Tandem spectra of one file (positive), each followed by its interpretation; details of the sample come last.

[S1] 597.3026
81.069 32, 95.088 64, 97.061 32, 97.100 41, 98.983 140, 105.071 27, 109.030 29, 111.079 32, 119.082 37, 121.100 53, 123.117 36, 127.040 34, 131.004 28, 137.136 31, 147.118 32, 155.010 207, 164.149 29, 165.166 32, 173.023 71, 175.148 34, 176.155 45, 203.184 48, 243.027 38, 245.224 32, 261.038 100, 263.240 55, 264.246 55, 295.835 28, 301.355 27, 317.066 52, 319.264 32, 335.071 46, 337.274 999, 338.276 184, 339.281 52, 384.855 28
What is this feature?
A weak lead: LPI 18:2, C27H49O12P, [M+H]+. Eluted at 373 s.
Peak assignments: 97.100: C7H13+; 98.983: H4O4P+; 121.100: C9H13+; 155.010: C3H8O5P+; 263.240: C18H31O+; 335.071: C9H20O11P+; 337.274: C21H37O3+

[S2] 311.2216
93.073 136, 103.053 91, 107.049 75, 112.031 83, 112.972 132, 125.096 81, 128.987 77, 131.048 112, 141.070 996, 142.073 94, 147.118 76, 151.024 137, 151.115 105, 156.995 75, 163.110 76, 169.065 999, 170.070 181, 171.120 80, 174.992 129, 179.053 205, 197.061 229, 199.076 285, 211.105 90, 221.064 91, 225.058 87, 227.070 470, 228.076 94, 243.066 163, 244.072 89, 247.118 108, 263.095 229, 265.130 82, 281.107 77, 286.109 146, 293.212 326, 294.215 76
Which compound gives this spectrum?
Composition C18H31O4+; not identified further. This scan alone may not settle the call. Much of the strong signal is not assigned to this ion. Eluted at 377 s.

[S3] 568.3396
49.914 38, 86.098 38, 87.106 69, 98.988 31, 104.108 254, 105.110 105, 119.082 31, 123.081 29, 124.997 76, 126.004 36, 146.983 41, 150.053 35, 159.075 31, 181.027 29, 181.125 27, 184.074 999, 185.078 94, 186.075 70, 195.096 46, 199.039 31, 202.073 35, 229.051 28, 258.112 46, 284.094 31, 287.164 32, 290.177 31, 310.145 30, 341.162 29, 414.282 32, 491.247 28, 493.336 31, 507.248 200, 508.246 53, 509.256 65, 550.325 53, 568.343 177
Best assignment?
Probably LPC 22:6, C30H50NO7P, as [M+H]+. Eluted at 385 s.
Peak assignments: 104.108: C5H14NO+; 146.983: C4H4O4P+; 186.075: C8H12NO4+; 550.325: C30H49NO6P+ (H2O lost); 568.343: C30H51NO7P+ precursor

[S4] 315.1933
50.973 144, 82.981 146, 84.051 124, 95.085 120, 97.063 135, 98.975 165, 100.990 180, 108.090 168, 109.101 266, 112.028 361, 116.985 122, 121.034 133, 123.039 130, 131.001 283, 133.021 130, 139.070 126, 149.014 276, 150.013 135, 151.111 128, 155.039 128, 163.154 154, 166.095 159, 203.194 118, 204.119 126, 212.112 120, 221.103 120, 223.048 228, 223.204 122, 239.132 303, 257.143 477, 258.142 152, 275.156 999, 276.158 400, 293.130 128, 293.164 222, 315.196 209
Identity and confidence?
Best ion formula, uncertain: C20H27O3+. This scan alone may not settle the call. Much of the strong signal is not assigned to this ion. Eluted at 395 s.

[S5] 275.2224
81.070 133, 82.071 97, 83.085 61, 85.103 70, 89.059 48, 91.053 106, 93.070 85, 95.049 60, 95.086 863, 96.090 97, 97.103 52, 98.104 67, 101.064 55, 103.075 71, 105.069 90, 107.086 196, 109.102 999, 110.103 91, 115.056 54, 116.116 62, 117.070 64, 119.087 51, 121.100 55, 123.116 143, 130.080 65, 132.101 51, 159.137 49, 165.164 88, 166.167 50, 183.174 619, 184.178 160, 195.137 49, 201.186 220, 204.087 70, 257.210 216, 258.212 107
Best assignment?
A weak lead: MG 12:0, C15H30O4, [M+H]+. Eluted at 396 s.
Peak assignments: 81.070: C6H9+; 83.085: C6H11+; 91.053: C7H7+; 93.070: C7H9+; 95.049: C6H7O+; 95.086: C7H11+; 97.103: C7H13+; 103.075: C5H11O2+; 105.069: C8H9+; 107.086: C8H11+; 109.102: C8H13+; 117.070: C9H9+; 119.087: C9H11+; 121.100: C9H13+; 123.116: C9H15+; 159.137: C9H19O2+; 165.164: C12H21+; 183.174: C12H23O+ (C3H8O3 lost); 195.137: C12H19O2+ (C3H12O2 lost); 201.186: C12H25O2+ (C3H6O2 lost); 257.210: C15H29O3+ (H2O lost)

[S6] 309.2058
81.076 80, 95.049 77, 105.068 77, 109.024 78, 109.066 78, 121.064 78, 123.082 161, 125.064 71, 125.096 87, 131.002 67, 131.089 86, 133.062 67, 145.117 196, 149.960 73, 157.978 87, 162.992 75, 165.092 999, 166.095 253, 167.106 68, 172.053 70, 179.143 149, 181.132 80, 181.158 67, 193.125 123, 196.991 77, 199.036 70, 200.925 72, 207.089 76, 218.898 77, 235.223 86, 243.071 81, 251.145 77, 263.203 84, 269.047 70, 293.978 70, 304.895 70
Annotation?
Best ion formula, uncertain: C18H29O4+. Eluted at 399 s.
Peak assignments: 95.049: C6H7O+; 109.066: C7H9O+; 121.064: C8H9O+; 123.082: C8H11O+; 125.096: C8H13O+; 165.092: C10H13O2+; 167.106: C10H15O2+; 179.143: C12H19O+; 181.158: C12H21O+; 193.125: C12H17O2+; 263.203: C17H27O2+ (CH2O2 lost)

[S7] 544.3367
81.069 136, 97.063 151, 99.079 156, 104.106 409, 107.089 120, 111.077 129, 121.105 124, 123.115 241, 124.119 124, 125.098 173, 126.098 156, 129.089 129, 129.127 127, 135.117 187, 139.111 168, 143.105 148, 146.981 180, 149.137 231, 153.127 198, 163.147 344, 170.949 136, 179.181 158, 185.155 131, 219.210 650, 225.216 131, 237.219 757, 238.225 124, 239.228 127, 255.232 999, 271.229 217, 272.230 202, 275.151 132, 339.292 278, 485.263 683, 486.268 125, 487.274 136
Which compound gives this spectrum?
A weak lead: LPC 18:1, C26H52NO7P, [M+Na]+. This scan alone may not settle the call. Eluted at 407 s.
Peak assignments: 81.069: C6H9+; 97.063: C4H10NaO+; 99.079: C6H11O+; 104.106: C5H14NO+; 111.077: C5H12NaO+; 125.098: C8H13O+; 129.127: C8H17O+; 135.117: C10H15+; 143.105: C8H15O2+; 146.981: C2H5NaO4P+; 153.127: C10H17O+; 179.181: C13H23+; 185.155: C11H21O2+; 255.232: C16H31O2+; 271.229: C16H31O3+; 339.292: C21H39O3+; 485.263: C23H43NaO7P+ (C3H9N lost)

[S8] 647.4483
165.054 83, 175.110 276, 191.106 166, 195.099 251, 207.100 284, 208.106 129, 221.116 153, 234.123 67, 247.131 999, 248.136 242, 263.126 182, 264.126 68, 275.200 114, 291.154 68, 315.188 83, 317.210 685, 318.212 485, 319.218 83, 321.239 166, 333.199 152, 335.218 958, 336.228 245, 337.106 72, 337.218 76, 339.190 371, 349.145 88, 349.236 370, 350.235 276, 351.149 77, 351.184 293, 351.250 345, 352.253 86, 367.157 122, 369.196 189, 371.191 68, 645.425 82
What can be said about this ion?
Best ion formula, uncertain: C36H64NaO8+. This scan alone may not settle the call. Eluted at 414 s.
Peak assignments: 195.099: C9H16NaO3+; 247.131: C13H20NaO3+; 321.239: C18H34NaO3+; 335.218: C18H32NaO4+; 337.218: C23H29O2+; 351.184: C19H27O6+

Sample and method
Organism or sample type: Homo sapiens
MS platform: maXis
Study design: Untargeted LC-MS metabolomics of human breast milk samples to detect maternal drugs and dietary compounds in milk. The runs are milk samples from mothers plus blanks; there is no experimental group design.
Material: breast milk
Method: RPLC positive mode, maXis impact HD
Dataset: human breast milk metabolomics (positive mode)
Tags: breast milk, prenatal, drugs
